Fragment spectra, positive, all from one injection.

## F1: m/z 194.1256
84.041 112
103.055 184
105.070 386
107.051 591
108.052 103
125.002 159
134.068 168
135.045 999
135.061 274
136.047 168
Not annotated. Elutes at 547 s.

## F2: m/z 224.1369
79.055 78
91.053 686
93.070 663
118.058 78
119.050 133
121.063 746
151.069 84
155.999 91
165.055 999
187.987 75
Unassigned. Elutes at 575 s.

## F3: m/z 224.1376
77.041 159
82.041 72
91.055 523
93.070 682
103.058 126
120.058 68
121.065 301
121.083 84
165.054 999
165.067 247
Fragments with one fitting formula: 93.070 C7H9+. Elutes at 719 s.

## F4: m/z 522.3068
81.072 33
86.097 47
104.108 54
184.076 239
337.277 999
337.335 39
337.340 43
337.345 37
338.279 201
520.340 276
Fragments with one fitting formula: 104.108 C5H14NO+. Ranked ion formulas (unconfirmed): C26H45NNaO8+, score 0.09. Elutes at 824 s.

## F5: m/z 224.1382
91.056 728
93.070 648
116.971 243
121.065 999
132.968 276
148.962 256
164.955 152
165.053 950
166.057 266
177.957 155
Unknown. Elutes at 792 s.

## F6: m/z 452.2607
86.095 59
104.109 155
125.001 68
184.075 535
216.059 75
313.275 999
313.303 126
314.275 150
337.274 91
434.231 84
Fragments with one fitting formula: 104.109 C5H14NO+, 86.095 C5H12N+. Possible markers: 104.109 (choline). Ranked ion formulas (unconfirmed): C24H39NO5P+, score 0.10. Elutes at 818 s.

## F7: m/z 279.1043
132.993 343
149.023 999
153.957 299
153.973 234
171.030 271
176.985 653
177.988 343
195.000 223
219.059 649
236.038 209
Ranked ion formulas (unconfirmed): C13H16ClN4O+, score 0.11. Elutes at 609 s.

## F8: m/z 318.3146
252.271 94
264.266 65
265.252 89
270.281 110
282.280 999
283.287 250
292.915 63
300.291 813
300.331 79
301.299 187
Ion formula probably C22H40N+. This scan alone may not settle the call. Much of the strong signal is not assigned to this ion. Elutes at 759 s.

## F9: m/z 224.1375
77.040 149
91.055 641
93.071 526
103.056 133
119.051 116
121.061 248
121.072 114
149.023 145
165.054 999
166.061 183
Fragments with one fitting formula: 93.071 C7H9+. Elutes at 684 s.

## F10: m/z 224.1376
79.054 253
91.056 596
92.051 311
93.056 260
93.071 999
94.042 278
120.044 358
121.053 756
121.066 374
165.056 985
Fragments with one fitting formula: 93.071 C7H9+. Elutes at 769 s.

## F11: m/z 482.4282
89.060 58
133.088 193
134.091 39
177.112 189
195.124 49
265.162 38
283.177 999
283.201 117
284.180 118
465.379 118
Fragments with one fitting formula: 89.060 C4H9O2+. Ranked ion formulas (unconfirmed): C29H56NO4+, score 0.13. Elutes at 911 s.

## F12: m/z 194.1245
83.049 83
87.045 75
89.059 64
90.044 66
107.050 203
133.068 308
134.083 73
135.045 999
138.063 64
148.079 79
No annotation. Elutes at 478 s.

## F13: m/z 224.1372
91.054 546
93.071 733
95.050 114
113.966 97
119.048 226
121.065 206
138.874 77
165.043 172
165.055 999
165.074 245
No confident match or formula. Elutes at 581 s.

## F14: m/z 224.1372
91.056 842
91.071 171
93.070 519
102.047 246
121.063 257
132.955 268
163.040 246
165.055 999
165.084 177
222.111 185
Unassigned. Elutes at 738 s.

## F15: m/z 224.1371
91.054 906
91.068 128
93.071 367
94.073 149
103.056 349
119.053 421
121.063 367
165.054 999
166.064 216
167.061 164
Unassigned. Elutes at 590 s.

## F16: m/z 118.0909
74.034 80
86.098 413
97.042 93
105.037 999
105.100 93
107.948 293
Unknown. Elutes at 547 s.

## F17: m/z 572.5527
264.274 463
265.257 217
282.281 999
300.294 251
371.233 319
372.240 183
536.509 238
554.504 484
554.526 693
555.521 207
Mass differences fit NH3 to 555.521. Elutes at 921 s.

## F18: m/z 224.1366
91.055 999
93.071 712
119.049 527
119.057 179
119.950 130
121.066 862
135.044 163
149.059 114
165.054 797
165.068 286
No confident match or formula. Elutes at 519 s.

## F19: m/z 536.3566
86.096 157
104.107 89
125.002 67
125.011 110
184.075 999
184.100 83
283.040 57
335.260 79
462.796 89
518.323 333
Fragments with one fitting formula: 104.107 C5H14NO+, 86.096 C5H12N+. Elutes at 718 s.

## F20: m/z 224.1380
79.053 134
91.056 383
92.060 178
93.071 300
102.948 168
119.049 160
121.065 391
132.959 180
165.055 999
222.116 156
Not annotated. Elutes at 754 s.

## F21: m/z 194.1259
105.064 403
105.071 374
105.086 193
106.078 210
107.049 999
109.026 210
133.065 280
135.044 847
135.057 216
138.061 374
Mass differences fit C4H8 to 138.061. Elutes at 511 s.

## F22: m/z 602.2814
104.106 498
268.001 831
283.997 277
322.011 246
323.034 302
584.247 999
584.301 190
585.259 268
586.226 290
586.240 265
Fragments with one fitting formula: 104.106 C5H14NO+. Possible markers: 104.106 (choline). Elutes at 813 s.

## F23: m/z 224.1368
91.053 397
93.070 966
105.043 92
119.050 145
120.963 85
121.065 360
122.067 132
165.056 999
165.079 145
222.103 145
Unknown. Elutes at 607 s.

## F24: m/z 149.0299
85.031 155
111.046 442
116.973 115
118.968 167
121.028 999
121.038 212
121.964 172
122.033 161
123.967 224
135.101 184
Unknown. Elutes at 868 s.

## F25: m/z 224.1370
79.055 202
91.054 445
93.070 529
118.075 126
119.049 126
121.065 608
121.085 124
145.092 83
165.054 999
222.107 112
No confident match or formula. Elutes at 569 s.

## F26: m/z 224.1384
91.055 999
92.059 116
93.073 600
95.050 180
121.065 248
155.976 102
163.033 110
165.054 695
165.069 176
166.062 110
Unassigned. Elutes at 729 s.

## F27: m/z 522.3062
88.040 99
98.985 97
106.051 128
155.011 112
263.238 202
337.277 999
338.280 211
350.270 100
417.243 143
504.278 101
Fragments with one fitting formula: 88.040 C3H6NO2+. Ranked ion formulas (unconfirmed): C26H45NNaO8+, score 0.14. Elutes at 838 s.

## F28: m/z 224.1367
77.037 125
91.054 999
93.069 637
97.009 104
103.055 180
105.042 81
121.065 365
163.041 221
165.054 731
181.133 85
Unassigned. Elutes at 516 s.

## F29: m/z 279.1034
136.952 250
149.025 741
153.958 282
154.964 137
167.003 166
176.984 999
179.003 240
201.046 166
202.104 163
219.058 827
Ranked ion formulas (unconfirmed): C13H16ClN4O+, score 0.32. Elutes at 571 s.

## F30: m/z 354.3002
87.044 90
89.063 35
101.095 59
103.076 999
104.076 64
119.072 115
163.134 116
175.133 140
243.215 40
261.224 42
Fragments with one fitting formula: 87.044 C4H7O2+. Ranked ion formulas (unconfirmed): C21H40NO3+, score 0.32. Elutes at 810 s.
